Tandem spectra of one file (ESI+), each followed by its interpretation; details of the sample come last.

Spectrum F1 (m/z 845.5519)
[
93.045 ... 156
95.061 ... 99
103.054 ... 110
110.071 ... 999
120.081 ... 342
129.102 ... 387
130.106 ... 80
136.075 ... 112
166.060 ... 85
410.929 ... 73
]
By mass alone: 129.102 C6H13N2O+, 120.081 C8H10N+, 110.071 C5H8N3+, 103.054 C8H7+, 95.061 C5H7N2+, 93.045 C5H5N2+. Formula: undetermined. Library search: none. Observed at 944 s. Energy setting: 50.

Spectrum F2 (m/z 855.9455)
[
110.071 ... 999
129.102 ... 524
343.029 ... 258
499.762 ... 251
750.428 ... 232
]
By mass alone: 129.102 C6H13N2O+, 110.071 C5H8N3+. Formula: undetermined. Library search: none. Observed at 951 s. Energy setting: 50.

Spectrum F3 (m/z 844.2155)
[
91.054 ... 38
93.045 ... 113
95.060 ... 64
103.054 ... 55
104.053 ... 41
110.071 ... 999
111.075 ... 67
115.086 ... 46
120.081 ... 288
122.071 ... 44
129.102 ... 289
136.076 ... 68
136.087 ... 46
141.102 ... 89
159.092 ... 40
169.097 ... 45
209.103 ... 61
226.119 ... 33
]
By mass alone: 141.102 C7H13N2O+, 136.076 C8H10NO+, 129.102 C6H13N2O+, 120.081 C8H10N+, 110.071 C5H8N3+, 103.054 C8H7+, 95.060 C5H7N2+, 93.045 C5H5N2+. Formula: undetermined. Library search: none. The spectrum may be mixed. Observed at 955 s. Energy setting: 50.

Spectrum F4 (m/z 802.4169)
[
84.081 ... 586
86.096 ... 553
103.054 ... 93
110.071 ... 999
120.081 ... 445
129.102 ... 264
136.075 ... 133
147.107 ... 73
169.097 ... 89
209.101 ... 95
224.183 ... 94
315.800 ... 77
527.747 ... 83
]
By mass alone: 169.097 C8H13N2O2+, 129.102 C6H13N2O+, 120.081 C8H10N+, 110.071 C5H8N3+, 103.054 C8H7+, 86.096 C5H12N+, 84.081 C5H10N+. Formula: undetermined. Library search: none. The spectrum may be mixed. Observed at 955 s. Energy setting: 50.

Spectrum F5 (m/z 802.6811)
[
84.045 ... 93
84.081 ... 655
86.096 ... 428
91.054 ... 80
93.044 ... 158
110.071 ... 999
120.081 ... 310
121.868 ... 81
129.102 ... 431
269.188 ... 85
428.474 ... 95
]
By mass alone: 129.102 C6H13N2O+, 120.081 C8H10N+, 110.071 C5H8N3+, 93.044 C5H5N2+, 91.054 C7H7+, 86.096 C5H12N+, 84.081 C5H10N+, 84.045 C4H6NO+. Formula: undetermined. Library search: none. The spectrum may be mixed. Observed at 957 s. Energy setting: 50.

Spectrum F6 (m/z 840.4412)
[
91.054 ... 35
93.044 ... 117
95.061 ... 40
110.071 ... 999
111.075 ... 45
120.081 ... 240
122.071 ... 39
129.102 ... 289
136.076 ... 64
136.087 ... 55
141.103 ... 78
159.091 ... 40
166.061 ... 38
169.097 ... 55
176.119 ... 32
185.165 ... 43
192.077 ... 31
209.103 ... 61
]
By mass alone: 169.097 C8H13N2O2+, 141.103 C7H13N2O+, 129.102 C6H13N2O+, 120.081 C8H10N+, 110.071 C5H8N3+, 93.044 C5H5N2+. Formula: undetermined. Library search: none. The spectrum may be mixed. Observed at 961 s. Energy setting: 50.

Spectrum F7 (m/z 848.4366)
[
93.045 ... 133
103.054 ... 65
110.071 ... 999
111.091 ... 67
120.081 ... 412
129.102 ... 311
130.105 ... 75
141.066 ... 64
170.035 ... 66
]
By mass alone: 141.066 C6H9N2O2+, 129.102 C6H13N2O+, 120.081 C8H10N+, 110.071 C5H8N3+, 103.054 C8H7+, 93.045 C5H5N2+. Formula: undetermined. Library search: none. Observed at 974 s. Energy setting: 50.

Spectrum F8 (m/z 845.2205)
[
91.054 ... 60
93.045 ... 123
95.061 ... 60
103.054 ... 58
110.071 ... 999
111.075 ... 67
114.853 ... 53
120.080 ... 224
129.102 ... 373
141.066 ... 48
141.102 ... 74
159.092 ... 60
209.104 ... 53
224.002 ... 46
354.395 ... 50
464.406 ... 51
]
By mass alone: 159.092 C10H11N2+, 141.102 C7H13N2O+, 129.102 C6H13N2O+, 120.080 C8H10N+, 110.071 C5H8N3+, 103.054 C8H7+, 95.061 C5H7N2+, 93.045 C5H5N2+, 91.054 C7H7+. Formula: undetermined. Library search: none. Observed at 976 s. Energy setting: 50.

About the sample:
Acquired on: Thermo Orbitrap Exploris 240
Run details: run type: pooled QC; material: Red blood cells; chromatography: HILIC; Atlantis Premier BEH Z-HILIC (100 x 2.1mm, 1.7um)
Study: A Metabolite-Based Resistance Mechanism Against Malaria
